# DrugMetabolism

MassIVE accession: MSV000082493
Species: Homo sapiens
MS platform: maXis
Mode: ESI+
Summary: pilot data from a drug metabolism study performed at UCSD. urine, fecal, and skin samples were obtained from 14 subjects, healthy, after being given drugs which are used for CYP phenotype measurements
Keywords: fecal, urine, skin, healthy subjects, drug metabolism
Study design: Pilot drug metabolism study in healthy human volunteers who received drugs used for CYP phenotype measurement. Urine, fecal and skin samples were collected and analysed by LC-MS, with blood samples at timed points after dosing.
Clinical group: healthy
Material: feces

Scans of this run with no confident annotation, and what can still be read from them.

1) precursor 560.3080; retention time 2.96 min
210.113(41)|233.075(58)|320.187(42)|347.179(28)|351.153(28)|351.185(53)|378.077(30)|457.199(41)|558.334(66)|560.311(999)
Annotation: Ion formula probably C27H46NO11+. This scan alone may not settle the call.

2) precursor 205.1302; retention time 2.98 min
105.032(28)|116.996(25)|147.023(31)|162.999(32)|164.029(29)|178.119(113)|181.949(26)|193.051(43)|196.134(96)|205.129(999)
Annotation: Composition C10H18N2NaO+; not identified further. This scan alone may not settle the call.

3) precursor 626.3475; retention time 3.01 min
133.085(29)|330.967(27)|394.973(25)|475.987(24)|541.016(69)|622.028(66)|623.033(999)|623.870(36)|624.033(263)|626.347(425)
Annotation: Ion formula probably C32H52NO11+. This scan alone may not settle the call. Much of the strong signal is not assigned to this ion.

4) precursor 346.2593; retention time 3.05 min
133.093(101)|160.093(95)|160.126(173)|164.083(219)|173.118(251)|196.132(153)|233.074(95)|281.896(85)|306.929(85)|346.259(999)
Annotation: Composition C18H36NO5+; not identified further. This scan alone may not settle the call.

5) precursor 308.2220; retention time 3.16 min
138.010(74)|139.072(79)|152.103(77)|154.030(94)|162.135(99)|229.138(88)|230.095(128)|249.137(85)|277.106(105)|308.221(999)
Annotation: Ion formula probably C18H30NO3+. This scan alone may not settle the call.

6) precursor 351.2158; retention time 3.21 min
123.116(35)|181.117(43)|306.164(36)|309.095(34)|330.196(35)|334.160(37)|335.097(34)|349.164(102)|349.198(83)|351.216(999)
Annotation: Ion formula probably C18H32NaO5+. This scan alone may not settle the call.

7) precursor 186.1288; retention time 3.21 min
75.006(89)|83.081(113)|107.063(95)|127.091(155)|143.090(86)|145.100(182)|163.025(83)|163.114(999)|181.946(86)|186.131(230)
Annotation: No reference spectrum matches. No formula scored well.

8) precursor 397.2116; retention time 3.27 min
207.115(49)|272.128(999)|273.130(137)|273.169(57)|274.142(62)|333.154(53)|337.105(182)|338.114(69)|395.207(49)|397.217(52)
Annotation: Ion formula probably C23H29N2O4+. Estimated probability 0.53.

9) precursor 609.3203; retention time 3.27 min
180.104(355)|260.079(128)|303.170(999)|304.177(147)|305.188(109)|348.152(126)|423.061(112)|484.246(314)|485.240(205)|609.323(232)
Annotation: Ion formula probably C33H43N4O7+. The selected precursor is its M+2 isotope peak. Estimated probability 0.51.

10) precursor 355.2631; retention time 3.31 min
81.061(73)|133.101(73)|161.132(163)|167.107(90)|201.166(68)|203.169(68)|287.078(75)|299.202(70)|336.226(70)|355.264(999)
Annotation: Ion formula probably C24H35O2+.

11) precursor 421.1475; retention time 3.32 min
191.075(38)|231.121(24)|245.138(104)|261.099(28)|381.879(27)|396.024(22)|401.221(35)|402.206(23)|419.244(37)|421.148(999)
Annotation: Composition C19H26NaO9+; not identified further. This ion alone may not settle the call.

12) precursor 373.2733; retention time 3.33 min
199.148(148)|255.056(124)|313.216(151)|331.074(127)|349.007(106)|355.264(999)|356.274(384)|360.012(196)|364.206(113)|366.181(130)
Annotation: Ion formula probably C24H37O3+. Estimated probability 0.78.

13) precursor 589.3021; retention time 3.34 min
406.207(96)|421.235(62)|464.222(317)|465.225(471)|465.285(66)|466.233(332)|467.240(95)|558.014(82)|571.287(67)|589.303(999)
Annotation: Ion formula probably C33H41N4O6+. Likely class: Tetrapyrroles and derivatives. Estimated probability 0.57.
Chance of each structure for C33H40N4O6 [M+H]+: 0.35 C=CC1=C(C)C(CC2=NC(=Cc3[nH]c(CC4NC(=O)C(C)=C4CC)c(C)c3CCC(=O)O)C(CCC(=O)O)=C2C)NC1=O; 0.04 CCC1=C(C)C(C=c2[nH]c(=Cc3[nH]c(CC4NC(=O)C(C)=C4CC)c(C)c3CCC(=O)O)c(CCC(=O)O)c2C)=NC1=O; 0.61 none of these

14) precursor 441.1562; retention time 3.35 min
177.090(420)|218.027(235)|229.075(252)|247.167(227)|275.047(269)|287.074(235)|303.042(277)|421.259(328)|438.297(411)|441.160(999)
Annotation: Ion formula probably C22H26NaO8+. This scan alone may not settle the call.

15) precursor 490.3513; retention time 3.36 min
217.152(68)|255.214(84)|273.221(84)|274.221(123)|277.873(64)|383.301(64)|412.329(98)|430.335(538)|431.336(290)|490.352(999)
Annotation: Ion formula probably C29H48NO5+.

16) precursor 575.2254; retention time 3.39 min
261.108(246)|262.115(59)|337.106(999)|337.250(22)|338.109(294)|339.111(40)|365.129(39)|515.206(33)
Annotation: Ion formula probably C31H36NaO9+. Estimated probability 0.60.

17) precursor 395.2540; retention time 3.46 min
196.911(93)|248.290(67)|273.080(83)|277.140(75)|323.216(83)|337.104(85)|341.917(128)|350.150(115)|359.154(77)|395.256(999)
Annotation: Composition C24H36NaO3+; not identified further. This ion alone may not settle the call.

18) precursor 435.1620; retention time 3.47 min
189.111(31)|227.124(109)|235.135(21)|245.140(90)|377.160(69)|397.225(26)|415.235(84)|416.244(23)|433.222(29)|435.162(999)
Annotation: Ion formula probably C20H28NaO9+. This scan alone may not settle the call. Estimated probability 0.76.

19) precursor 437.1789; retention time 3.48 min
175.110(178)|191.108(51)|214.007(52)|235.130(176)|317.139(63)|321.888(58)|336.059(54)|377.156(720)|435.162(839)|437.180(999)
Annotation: C20H30NaO9+; most likely C20H30O9 as [M+Na]+. No structure assigned. This scan alone may not settle the call. Estimated probability 0.73.

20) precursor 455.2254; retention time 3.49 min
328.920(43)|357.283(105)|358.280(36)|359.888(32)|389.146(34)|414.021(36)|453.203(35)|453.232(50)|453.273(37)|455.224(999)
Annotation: Ion formula probably C21H36NaO9+. This ion alone may not settle the call.

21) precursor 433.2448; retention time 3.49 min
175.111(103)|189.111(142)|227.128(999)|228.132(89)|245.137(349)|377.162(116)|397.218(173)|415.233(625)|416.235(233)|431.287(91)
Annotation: Ion formula probably C21H37O9+.

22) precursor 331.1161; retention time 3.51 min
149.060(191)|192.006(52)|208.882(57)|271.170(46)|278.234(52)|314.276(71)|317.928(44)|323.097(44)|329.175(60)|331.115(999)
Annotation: Composition C18H19O6+; not identified further. This scan alone may not settle the call.

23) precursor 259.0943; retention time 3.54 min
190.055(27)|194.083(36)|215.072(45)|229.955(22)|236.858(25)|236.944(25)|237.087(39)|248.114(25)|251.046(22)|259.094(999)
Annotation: Ion formula probably C13H16NaO4+. This scan alone may not settle the call.

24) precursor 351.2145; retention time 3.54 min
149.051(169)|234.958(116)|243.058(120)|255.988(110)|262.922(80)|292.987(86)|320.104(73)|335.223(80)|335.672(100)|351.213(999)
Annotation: Ion formula probably C20H31O5+. This scan alone may not settle the call.

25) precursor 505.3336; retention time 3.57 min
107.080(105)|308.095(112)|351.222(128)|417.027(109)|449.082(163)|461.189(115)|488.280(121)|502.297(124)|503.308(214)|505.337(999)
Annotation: Composition C24H50NaO9+; not identified further. This ion alone may not settle the call. Much of the strong signal is not assigned to this ion.

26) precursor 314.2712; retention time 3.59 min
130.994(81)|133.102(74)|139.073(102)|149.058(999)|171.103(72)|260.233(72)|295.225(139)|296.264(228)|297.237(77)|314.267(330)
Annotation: Ion formula probably C18H36NO3+. This scan alone may not settle the call. Much of the strong signal is not assigned to this ion.

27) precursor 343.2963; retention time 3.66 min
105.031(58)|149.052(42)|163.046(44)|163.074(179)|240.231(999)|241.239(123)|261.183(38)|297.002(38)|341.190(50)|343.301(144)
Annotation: Ion formula probably C19H39N2O3+. This scan alone may not settle the call. Estimated probability 0.86.

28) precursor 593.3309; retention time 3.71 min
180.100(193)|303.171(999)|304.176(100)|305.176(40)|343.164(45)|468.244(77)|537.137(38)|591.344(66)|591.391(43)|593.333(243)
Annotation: Main product ions: 468.244 C26H34N3O5+, 180.100 C10H14NO2+. Tentatively Urobilinogen, CCC1=C(C)C(Cc2[nH]c(Cc3[nH]c(CC4NC(=O)C(C)=C4CC)c(C)c3CCC(=O)O)c(CCC(=O)O)c2C)NC1=O (C33H44N4O6, [M+H]+). Estimated probability 0.67.
Chance of each structure for C33H44N4O6 [M+H]+: 0.67 Urobilinogen, CCC1=C(C)C(Cc2[nH]c(Cc3[nH]c(CC4NC(=O)C(C)=C4CC)c(C)c3CCC(=O)O)c(CCC(=O)O)c2C)NC1=O; 0.06 CCC1=C(C)C(Cc2[nH]c(Cc3[nH]c(CC4NC(=O)C(CC)=C4C)c(C)c3CCC(=O)O)c(CCC(=O)O)c2C)NC1=O; 0.27 none of these

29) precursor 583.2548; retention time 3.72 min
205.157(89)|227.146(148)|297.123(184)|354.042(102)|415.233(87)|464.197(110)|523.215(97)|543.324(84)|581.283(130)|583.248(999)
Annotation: Ion formula probably C33H35N4O6+. This scan alone may not settle the call.

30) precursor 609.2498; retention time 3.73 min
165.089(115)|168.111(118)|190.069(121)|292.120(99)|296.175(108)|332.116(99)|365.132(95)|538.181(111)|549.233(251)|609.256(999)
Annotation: Ion formula probably C28H42NaO13+. This scan alone may not settle the call.

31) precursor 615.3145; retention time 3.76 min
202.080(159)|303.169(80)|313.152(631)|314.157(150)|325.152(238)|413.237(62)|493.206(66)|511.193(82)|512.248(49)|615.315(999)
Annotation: [M+Na]+ of C33H44N4O6; a weak lead is Urobilinogen, CCC1=C(C)C(Cc2[nH]c(Cc3[nH]c(CC4NC(=O)C(C)=C4CC)c(C)c3CCC(=O)O)c(CCC(=O)O)c2C)NC1=O or something close to it. This ion alone may not settle the call. Estimated probability 0.51.

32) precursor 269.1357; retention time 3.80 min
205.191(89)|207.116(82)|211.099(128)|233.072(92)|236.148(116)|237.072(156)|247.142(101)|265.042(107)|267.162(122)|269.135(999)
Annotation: Ion formula probably C14H21O5+. This scan alone may not settle the call.

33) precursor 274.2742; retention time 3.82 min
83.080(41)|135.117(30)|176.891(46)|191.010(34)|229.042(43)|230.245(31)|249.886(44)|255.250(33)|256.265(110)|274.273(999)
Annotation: Ion formula probably C16H36NO2+.

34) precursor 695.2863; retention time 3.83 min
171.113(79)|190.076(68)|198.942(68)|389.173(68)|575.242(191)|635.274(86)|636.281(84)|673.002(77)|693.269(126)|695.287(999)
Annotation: Ion formula probably C32H48NaO15+. This scan alone may not settle the call.
